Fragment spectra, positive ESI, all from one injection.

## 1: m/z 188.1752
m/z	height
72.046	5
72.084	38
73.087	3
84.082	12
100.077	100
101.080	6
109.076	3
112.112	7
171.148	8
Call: The ion is C9H22N3O+. This scan alone may not settle the call. tR 0.2 min.

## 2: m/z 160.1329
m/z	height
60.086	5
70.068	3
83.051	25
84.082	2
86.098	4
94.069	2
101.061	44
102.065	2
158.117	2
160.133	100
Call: The ion is C8H18NO2+. This scan alone may not settle the call. tR 0.2 min.

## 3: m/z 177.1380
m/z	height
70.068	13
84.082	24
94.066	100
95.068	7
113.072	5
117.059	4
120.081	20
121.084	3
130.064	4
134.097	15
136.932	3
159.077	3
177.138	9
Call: Best ion formula, uncertain: C11H17N2+. This scan alone may not settle the call. tR 0.3 min.

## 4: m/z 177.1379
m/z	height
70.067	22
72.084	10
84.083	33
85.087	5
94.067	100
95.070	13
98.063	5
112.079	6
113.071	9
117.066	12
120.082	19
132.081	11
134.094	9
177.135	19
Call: Best ion formula, uncertain: C11H17N2+. This scan alone may not settle the call. tR 0.3 min.

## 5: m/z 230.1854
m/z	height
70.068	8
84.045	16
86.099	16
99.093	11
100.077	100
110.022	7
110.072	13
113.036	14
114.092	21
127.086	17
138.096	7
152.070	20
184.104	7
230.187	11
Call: Best ion formula, uncertain: C11H24N3O2+. tR 0.4 min.

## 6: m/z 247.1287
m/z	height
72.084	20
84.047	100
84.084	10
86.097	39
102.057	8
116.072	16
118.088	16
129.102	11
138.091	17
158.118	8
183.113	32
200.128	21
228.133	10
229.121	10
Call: The ion is C10H19N2O5+. This scan alone may not settle the call. Some main peaks are unassigned, so the spectrum may be mixed. tR 0.4 min.

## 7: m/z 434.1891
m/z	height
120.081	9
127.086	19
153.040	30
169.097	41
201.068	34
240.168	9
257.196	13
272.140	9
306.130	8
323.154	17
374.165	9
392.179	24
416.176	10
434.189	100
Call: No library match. No confident formula. Losses from the precursor: C2H2O to 392.179. Small ions: 169.097 C8H13N2O2+, 120.081 C8H10N+. Often a marker: 120.081 (phenylalanine immonium); isomers are possible. tR 0.5 min.

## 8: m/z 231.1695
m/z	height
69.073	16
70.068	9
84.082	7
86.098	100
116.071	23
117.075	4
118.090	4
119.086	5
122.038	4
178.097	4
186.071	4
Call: The ion is C11H23N2O3+. This scan alone may not settle the call. Some main peaks are unassigned, so the spectrum may be mixed. tR 0.8 min.

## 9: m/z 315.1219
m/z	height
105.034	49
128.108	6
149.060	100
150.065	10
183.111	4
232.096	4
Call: [M+H]+ of C18H18O5, probably Diethylene glycol dibenzoate, O=C(OCCOCCOC(=O)c1ccccc1)c1ccccc1. This scan alone may not settle the call. tR 1.0 min.
Ranked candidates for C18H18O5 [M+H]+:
Diethylene glycol dibenzoate, O=C(OCCOCCOC(=O)c1ccccc1)c1ccccc1, p=87%
something else, p=13%
Peak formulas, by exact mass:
149.060 C9H9O2+ (loss of C9H10O3)
105.034 C7H5O+ benzoyl

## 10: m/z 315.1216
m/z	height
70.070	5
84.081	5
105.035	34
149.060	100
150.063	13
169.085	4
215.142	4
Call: [M+H]+ of C18H18O5, probably Diethylene glycol dibenzoate, O=C(OCCOCCOC(=O)c1ccccc1)c1ccccc1. This scan alone may not settle the call. tR 1.6 min.
Ranked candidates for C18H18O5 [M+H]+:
Diethylene glycol dibenzoate, O=C(OCCOCCOC(=O)c1ccccc1)c1ccccc1, p=83%
something else, p=17%
Peak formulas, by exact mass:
149.060 C9H9O2+ (loss of C9H10O3)

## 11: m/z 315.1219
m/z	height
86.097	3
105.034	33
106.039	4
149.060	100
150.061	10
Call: [M+H]+ of C18H18O5, probably Diethylene glycol dibenzoate, O=C(OCCOCCOC(=O)c1ccccc1)c1ccccc1. tR 2.1 min.
Ranked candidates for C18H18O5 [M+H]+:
Diethylene glycol dibenzoate, O=C(OCCOCCOC(=O)c1ccccc1)c1ccccc1, p=84%
something else, p=16%
Peak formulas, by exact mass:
149.060 C9H9O2+ (loss of C9H10O3)
105.034 C7H5O+ benzoyl

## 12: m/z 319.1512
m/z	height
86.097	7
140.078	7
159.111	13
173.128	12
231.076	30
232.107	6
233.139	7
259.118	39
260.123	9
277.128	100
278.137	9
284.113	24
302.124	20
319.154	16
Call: Best ion formula, uncertain: C14H19N6O3+. tR 2.3 min.
Peak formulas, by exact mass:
319.154 precursor
302.124 C14H16N5O3+ (loss of NH3)
284.113 C14H14N5O2+ (loss of H2O + NH3)
277.128 C13H17N4O3+ (loss of CH2N2)
259.118 C13H15N4O2+ (loss of CH4N2O)
233.139 C12H17N4O+ (loss of C2H2N2O2)
232.107 C12H14N3O2+ (loss of C2H5N3O)
231.076 C12H11N2O3+ (loss of C2H8N4)
86.097 C5H12N+

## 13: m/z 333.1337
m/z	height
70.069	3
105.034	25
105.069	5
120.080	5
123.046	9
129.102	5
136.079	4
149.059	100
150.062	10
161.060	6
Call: Best ion formula, uncertain: C18H21O6+. Another ion of the same compound would help confirm this. tR 2.8 min.
Peak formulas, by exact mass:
161.060 C10H9O2+ (loss of C8H12O4)
149.059 C9H9O2+ (loss of C9H12O4)
105.034 C7H5O+

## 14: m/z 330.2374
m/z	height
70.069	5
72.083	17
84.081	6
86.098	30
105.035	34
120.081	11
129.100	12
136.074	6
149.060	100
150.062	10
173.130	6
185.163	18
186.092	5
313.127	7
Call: The ion is C16H32N3O4+. This scan alone may not settle the call. tR 2.8 min.

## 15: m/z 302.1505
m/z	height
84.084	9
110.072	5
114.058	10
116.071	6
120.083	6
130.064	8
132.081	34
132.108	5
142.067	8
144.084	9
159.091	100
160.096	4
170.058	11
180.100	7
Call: Likely trp-pro, NC(Cc1c[nH]c2ccccc12)C(=O)N1CCCC1C(=O)O or a close isomer (C16H19N3O3, [M+H]+). Class: Carboxylic acids and derivatives. tR 2.8 min.
Ranked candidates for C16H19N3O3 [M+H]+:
trp-pro, NC(Cc1c[nH]c2ccccc12)C(=O)N1CCCC1C(=O)O, p=82%
something else, p=18%
Peak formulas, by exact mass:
159.091 C10H11N2+ (loss of C6H9NO3)
132.081 C9H10N+ (loss of C7H10N2O3)
130.064 C9H8N+ (loss of C7H12N2O3)
116.071 C5H10NO2+ (loss of C11H10N2O)
110.072 C5H8N3+ (loss of C11H12O3)

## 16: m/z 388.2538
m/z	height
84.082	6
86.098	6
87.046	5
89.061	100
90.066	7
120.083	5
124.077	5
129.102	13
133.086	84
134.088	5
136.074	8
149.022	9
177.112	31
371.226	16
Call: The ion is C16H38NO9+. Class: Organooxygen compounds. This scan alone may not settle the call. tR 2.9 min.
Peak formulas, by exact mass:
371.226 C16H35O9+ (loss of NH3)
177.112 C8H17O4+
133.086 C6H13O3+

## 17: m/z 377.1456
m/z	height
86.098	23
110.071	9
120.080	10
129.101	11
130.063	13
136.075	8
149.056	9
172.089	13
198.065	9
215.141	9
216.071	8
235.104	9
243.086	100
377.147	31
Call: [M+H]+ of C17H20N4O6; best candidate, uncertain: Riboflavin, Cc1cc2nc3c(=O)[nH]c(=O)nc-3n(CC(O)C(O)C(O)CO)c2cc1C. Class: Pteridines and derivatives. tR 2.9 min.
Ranked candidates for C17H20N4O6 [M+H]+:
Riboflavin, Cc1cc2nc3c(=O)[nH]c(=O)nc-3n(CC(O)C(O)C(O)CO)c2cc1C, p=58%
Cc1ccc2c(nc3c(=O)[nH]c(=O)nc-3n2CC(O)C(O)C(O)CO)c1C, p=8%
something else, p=34%
Peak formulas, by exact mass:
377.147 precursor
235.104 C7H15N4O5+ (loss of C10H6O)
149.056 C4H9N2O4+
136.075 C8H10NO+
129.101 C6H13N2O+
120.080 C8H10N+
110.071 C5H8N3+

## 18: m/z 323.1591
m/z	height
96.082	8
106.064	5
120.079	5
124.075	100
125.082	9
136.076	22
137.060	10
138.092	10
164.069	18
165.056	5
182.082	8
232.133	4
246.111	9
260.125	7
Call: Best ion formula, uncertain: C16H23N2O5+. This scan alone may not settle the call. tR 2.9 min.
Peak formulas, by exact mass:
232.133 C14H18NO2+ (loss of C2H5NO3)
138.092 C8H12NO+ (loss of C8H11NO4)
137.060 C8H9O2+ (loss of C8H14N2O3)
136.076 C8H10NO+ (loss of C8H13NO4)
124.075 C7H10NO+ (loss of C9H13NO4)
106.064 C7H8N+

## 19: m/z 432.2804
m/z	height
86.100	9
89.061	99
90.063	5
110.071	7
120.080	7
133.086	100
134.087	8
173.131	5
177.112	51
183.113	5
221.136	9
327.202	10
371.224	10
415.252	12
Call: [M+NH4]+ of C18H38O10; best candidate, uncertain: Nonaethylene glycol, OCCOCCOCCOCCOCCOCCOCCOCCOCCO. Another ion of the same compound would help confirm this. tR 3.0 min.
Peak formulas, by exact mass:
415.252 C18H39O10+ (loss of NH3)
327.202 C14H31O8+ (loss of C4H11NO2)
177.112 C8H17O4+
133.086 C6H13O3+

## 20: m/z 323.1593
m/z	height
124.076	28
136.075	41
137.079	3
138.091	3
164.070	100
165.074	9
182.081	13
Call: Best ion formula, uncertain: C16H23N2O5+. tR 3.2 min.
Peak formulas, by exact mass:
182.081 C9H12NO3+ (loss of C7H11NO2)
164.070 C9H10NO2+ (loss of C7H13NO3)
136.075 C8H10NO+ (loss of C8H13NO4)
124.076 C7H10NO+ (loss of C9H13NO4)

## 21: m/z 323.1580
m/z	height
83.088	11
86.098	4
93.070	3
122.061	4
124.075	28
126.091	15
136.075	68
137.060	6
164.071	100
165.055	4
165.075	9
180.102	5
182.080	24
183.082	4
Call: Best ion formula, uncertain: C16H23N2O5+. tR 3.3 min.
Peak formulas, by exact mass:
182.080 C9H12NO3+ (loss of C7H11NO2)
180.102 C10H14NO2+ (loss of C6H9NO3)
164.071 C9H10NO2+ (loss of C7H13NO3)
137.060 C8H9O2+ (loss of C8H14N2O3)
136.075 C8H10NO+ (loss of C8H13NO4)
126.091 C7H12NO+ (loss of C9H11NO4)
124.075 C7H10NO+ (loss of C9H13NO4)

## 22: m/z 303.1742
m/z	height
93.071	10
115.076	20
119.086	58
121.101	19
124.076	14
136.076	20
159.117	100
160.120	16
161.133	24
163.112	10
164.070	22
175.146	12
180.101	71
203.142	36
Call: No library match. No confident formula. Small ions: 159.117 C12H15+, 121.101 C9H13+, 119.086 C9H11+. tR 3.3 min.

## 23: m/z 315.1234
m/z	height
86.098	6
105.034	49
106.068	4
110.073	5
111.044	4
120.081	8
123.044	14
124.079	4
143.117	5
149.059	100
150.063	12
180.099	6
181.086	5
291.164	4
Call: [M+H]+ of C18H18O5, probably Diethylene glycol dibenzoate, O=C(OCCOCCOC(=O)c1ccccc1)c1ccccc1. tR 3.4 min.
Ranked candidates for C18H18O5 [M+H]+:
Diethylene glycol dibenzoate, O=C(OCCOCCOC(=O)c1ccccc1)c1ccccc1, p=81%
something else, p=19%
Peak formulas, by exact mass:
181.086 C10H13O3+ (loss of C8H6O2)
149.059 C9H9O2+ (loss of C9H10O3)
123.044 C7H7O2+ (loss of C11H12O3)
111.044 C6H7O2+
105.034 C7H5O+ benzoyl

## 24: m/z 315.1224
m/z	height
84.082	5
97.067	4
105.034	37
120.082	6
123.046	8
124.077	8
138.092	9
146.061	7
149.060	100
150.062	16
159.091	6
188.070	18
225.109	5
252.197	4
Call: [M+H]+ of C18H18O5; a weak lead is Diethylene glycol dibenzoate, O=C(OCCOCCOC(=O)c1ccccc1)c1ccccc1 or something close to it. This scan alone may not settle the call. tR 3.4 min.
Ranked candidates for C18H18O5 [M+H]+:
Diethylene glycol dibenzoate, O=C(OCCOCCOC(=O)c1ccccc1)c1ccccc1, p=38%
something else, p=62%
Peak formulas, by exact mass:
149.060 C9H9O2+ (loss of C9H10O3)
105.034 C7H5O+

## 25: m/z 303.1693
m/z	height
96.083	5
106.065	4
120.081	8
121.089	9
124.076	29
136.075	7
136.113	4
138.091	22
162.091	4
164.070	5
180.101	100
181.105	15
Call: Best ion formula, uncertain: C17H23N2O3+. tR 3.5 min.
Peak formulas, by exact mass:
180.101 C10H14NO2+ (loss of C7H9NO)
164.070 C9H10NO2+ (loss of C8H13NO)
162.091 C10H12NO+ (loss of C7H11NO2)
138.091 C8H12NO+ (loss of C9H11NO2)
136.075 C8H10NO+ (loss of C9H13NO2)
124.076 C7H10NO+ (loss of C10H13NO2)
120.081 C8H10N+ (loss of C9H13NO3)

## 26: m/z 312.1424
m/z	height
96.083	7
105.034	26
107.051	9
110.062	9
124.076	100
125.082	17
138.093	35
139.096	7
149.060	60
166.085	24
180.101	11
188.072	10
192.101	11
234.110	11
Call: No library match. No confident formula. Losses from the precursor: C5H8O4 to 180.101, C6H10O4 to 166.085. Small ions: 124.076 C7H10NO+. tR 3.5 min.

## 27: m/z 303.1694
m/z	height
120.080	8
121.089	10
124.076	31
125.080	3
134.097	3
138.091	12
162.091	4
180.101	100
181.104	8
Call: Best ion formula, uncertain: C17H23N2O3+. tR 3.5 min.
Peak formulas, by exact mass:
180.101 C10H14NO2+ (loss of C7H9NO)
138.091 C8H12NO+ (loss of C9H11NO2)
124.076 C7H10NO+ (loss of C10H13NO2)
121.089 C8H11N+•
120.080 C8H10N+ (loss of C9H13NO3)

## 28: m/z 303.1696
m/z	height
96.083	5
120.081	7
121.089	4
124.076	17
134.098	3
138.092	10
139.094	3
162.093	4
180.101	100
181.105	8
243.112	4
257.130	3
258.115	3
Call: Best ion formula, uncertain: C17H23N2O3+. tR 3.6 min.
Peak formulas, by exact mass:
243.112 C14H15N2O2+ (loss of C3H8O)
180.101 C10H14NO2+ (loss of C7H9NO)
138.092 C8H12NO+ (loss of C9H11NO2)
124.076 C7H10NO+ (loss of C10H13NO2)
120.081 C8H10N+ (loss of C9H13NO3)

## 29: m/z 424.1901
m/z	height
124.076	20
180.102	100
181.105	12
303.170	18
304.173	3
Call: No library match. Tentative formulas, best first: C20H30N3O5S+ 0.11. Small ions: 124.076 C7H10NO+. tR 3.6 min.

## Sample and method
Sample origin: Homo sapiens
MS platform: maXis
Preparation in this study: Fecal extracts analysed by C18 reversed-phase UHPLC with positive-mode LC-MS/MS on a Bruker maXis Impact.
Study design: Human fecal samples were collected at baseline and after ketone supplementation added to a ketogenic diet. The untargeted metabolomics design compares the same participants before and after supplementation.
Time: post supplementation
Treatment: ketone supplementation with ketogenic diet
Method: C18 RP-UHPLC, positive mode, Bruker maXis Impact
Material: feces
Dataset: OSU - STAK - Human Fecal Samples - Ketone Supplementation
